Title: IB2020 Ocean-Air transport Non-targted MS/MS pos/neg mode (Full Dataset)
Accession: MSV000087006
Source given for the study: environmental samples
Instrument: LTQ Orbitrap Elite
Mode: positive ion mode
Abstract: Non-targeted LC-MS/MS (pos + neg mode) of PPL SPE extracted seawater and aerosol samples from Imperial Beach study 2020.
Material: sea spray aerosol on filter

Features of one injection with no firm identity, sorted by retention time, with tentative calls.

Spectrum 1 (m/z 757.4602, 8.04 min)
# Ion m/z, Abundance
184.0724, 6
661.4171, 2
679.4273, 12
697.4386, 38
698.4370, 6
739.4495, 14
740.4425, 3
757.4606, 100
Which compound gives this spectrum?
Ion C42H65N2O10+, likely [M+H]+ of C42H64N2O10; structure open. Confidence 0.72.
Structure candidates for C42H64N2O10 [M+H]+, most likely first: CNCCNCC1(O)C2OC(=O)C=C2C2C(CC3(O)C2(C)CCC2C3(O)CC3CC(C(C)C4CCCC4)CCC4C(O)CCC2(C=O)C34OC(C)=O)C1O (in silico) (5%); CNCCNCC1(O)C2OC(=O)C=C2C2C(CC3(OC(C)=O)C2(C)CCC2C3(O)CC3CC(C(C)C4CCCC4)CCC4C(O)CCC2(C=O)C34O)C1O (in silico) (3%); CNCCNCC1(O)C2OC(=O)C=C2C2C(CC3(O)C2(C)CCC2C3(O)CC3CC(C(C)C4CCCC4)CCC4C(OC(C)=O)CCC2(C=O)C34O)C1O (in silico) (3%); none of these (89%)
Peak assignments: 184.0724 C9H12O4+•; 661.4171 C40H57N2O6+ (loss of C2H8O4); 679.4273 C40H59N2O7+ (loss of C2H6O3); 697.4386 C40H61N2O8+ (loss of C2H4O2); 698.4370 C41H62O9+•; 739.4495 C42H63N2O9+ (loss of H2O); 757.4606 C42H65N2O10+ precursor

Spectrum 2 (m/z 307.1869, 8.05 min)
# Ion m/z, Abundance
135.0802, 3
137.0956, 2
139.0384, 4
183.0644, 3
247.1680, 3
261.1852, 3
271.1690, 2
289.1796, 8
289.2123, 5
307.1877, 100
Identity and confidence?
Ion C16H28NaO4+, likely [M+Na]+ of C16H28O4; structure open. A better scan would help confirm this. Confidence 0.78.
Peak assignments: 135.0802 C9H11O+; 137.0956 C9H13O+; 139.0384 C7H7O3+; 247.1680 C16H23O2+ (loss of H5NaO2); 307.1877 C16H28NaO4+ precursor

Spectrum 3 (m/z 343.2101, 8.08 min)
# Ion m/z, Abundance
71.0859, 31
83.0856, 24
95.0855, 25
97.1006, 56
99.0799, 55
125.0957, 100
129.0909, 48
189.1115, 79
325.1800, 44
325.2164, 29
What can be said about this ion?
Tentative composition C18H31O6+. Another ion of the same compound would help confirm this. Confidence 0.79.
Peak assignments: 71.0859 C5H11+; 83.0856 C6H11+; 95.0855 C7H11+; 97.1006 C7H13+; 99.0799 C6H11O+; 125.0957 C8H13O+; 129.0909 C7H13O2+; 189.1115 C9H17O4+

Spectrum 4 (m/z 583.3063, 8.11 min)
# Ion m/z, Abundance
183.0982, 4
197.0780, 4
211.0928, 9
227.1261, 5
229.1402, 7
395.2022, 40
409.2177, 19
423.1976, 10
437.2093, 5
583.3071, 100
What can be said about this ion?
Tentative composition C28H48NaO11+.
Peak assignments: 183.0982 C8H16NaO3+; 197.0780 C8H14NaO4+; 211.0928 C9H16NaO4+; 227.1261 C12H19O4+; 229.1402 C10H22NaO4+; 395.2022 C19H32NaO7+; 409.2177 C20H34NaO7+; 423.1976 C20H32NaO8+; 583.3071 C28H48NaO11+ precursor

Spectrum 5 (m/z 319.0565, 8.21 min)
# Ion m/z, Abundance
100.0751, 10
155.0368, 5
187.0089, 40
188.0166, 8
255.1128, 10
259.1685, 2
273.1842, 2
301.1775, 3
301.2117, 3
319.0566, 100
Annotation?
Ion C10H20N2NaO2S3+, likely [M+Na]+ of C10H20N2O2S3; structure open. Confidence 0.78.
Structure candidates for C10H20N2O2S3 [M+Na]+, most likely first: CCN(CC)C(=O)SSSC(=O)N(CC)CC (in silico) (20%); none of these (80%)
Peak assignments: 100.0751 C5H10NO+; 188.0166 C5H11NNaOS2+; 255.1128 C10H20N2NaO2S+ (loss of S2); 319.0566 C10H20N2NaO2S3+ precursor

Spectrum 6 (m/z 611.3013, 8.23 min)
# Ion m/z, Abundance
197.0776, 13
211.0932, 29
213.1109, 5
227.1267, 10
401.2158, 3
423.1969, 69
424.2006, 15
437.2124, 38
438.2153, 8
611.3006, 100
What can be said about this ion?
Tentative composition C29H48NaO12+.
Peak assignments: 197.0776 C8H14NaO4+; 211.0932 C9H16NaO4+; 213.1109 C11H17O4+; 227.1267 C12H19O4+; 401.2158 C20H33O8+; 423.1969 C20H32NaO8+; 437.2124 C21H34NaO8+; 611.3006 C29H48NaO12+ precursor

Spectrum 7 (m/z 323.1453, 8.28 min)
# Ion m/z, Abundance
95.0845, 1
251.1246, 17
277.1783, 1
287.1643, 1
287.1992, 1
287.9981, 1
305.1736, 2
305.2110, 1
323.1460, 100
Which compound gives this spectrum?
Tentative composition C15H24NaO6+. A better scan would help confirm this. Confidence 0.86.
Peak assignments: 95.0845 C7H11+; 251.1246 C12H20NaO4+ (loss of C3H4O2); 323.1460 C15H24NaO6+ precursor

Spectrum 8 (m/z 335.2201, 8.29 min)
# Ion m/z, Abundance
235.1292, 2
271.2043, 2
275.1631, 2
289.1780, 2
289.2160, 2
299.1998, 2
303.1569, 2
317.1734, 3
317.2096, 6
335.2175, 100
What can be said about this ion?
Mass differences fit H2O to 317.2096, 2 H2O to 299.1998, C2H6O to 289.1780, CH2O2 + H2O to 271.2043.

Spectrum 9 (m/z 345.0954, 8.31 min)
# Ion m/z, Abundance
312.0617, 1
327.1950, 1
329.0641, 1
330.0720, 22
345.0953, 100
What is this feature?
Likely Pachypodol, COc1cc(O)c2c(=O)c(OC)c(-c3ccc(O)c(OC)c3)oc2c1 or a close isomer (C18H16O7, [M+H]+). Confidence 0.85.
Structure candidates for C18H16O7 [M+H]+, most likely first: Pachypodol, COc1cc(O)c2c(=O)c(OC)c(-c3ccc(O)c(OC)c3)oc2c1 (49%); Ayanin, COc1cc(O)c2c(=O)c(OC)c(-c3ccc(OC)c(O)c3)oc2c1 (11%); none of these (40%)
Peak assignments: 329.0641 C17H13O7+ (loss of CH4); 330.0720 C17H14O7+•; 345.0953 C18H17O7+ precursor

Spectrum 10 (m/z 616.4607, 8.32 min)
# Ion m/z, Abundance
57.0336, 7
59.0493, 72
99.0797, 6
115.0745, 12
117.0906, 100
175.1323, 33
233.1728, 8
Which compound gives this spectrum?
Likely PPG (10), CC(O)COC(C)COC(C)COC(C)COC(C)COC(C)COC(C)COC(C)COC(C)COC(C)CO (C30H62O11, [M+NH4]+). Class: Organooxygen compounds. Confidence 0.80.
Structure candidates for C30H62O11 [M+NH4]+, most likely first: PPG (10), CC(O)COC(C)COC(C)COC(C)COC(C)COC(C)COC(C)COC(C)COC(C)COC(C)CO (80%); CC(O)COC(C)COC(C)COC(C)COC(C)COCC(C)OCC(C)OCC(C)OCC(C)OCC(C)O (6%); none of these (14%)
Peak assignments: 57.0336 C3H5O+; 59.0493 C3H7O+; 99.0797 C6H11O+; 115.0745 C6H11O2+; 117.0906 C6H13O2+; 175.1323 C9H19O3+; 233.1728 C12H25O4+

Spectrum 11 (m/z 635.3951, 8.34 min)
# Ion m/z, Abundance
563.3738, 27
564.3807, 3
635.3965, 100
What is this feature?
Ion C30H60NaO12+, likely [M+Na]+ of C30H60O12; structure open. Another ion of the same compound would help confirm this. Confidence 0.87.
Peak assignments: 563.3738 C27H56NaO10+ (loss of C3H4O2); 635.3965 C30H60NaO12+ precursor

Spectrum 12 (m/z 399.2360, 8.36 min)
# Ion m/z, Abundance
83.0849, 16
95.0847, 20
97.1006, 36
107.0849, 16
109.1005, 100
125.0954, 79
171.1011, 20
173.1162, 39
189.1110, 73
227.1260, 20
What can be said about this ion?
Formula candidates: C21H35O7+ (score 0.81, explains 92%). Assuming C21H35O7+: peaks explained: 227.1260 C12H19O4+, 189.1110 C9H17O4+, 173.1162 C9H17O3+, 171.1011 C9H15O3+, 125.0954 C8H13O+, 109.1005 C8H13+, 107.0849 C8H11+, 97.1006 C7H13+, 95.0847 C7H11+, 83.0849 C6H11+.

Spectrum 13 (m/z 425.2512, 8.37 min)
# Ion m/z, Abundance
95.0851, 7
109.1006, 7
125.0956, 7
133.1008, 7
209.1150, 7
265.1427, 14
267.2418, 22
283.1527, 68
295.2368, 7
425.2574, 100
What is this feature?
By mass alone: 133.1008 C10H13+, 125.0956 C8H13O+, 109.1006 C8H13+, 95.0851 C7H11+.

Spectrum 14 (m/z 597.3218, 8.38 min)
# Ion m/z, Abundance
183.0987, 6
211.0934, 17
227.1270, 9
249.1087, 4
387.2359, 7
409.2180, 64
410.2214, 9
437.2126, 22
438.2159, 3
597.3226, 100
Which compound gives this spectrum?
Ion formula C29H50NaO11+; adduct and structure open. Class: Glycerolipids. Confidence 0.98.
Peak assignments: 183.0987 C8H16NaO3+; 211.0934 C9H16NaO4+; 227.1270 C12H19O4+; 249.1087 C12H18NaO4+; 387.2359 C20H35O7+; 409.2180 C20H34NaO7+; 437.2126 C21H34NaO8+; 597.3226 C29H50NaO11+ precursor

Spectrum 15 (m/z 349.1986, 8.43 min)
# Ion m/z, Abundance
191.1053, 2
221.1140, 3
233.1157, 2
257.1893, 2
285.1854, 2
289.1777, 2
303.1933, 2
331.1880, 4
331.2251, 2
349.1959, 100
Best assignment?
Mass differences fit H2O to 331.1880, CH2O2 to 303.1933, C2H4O2 to 289.1777.
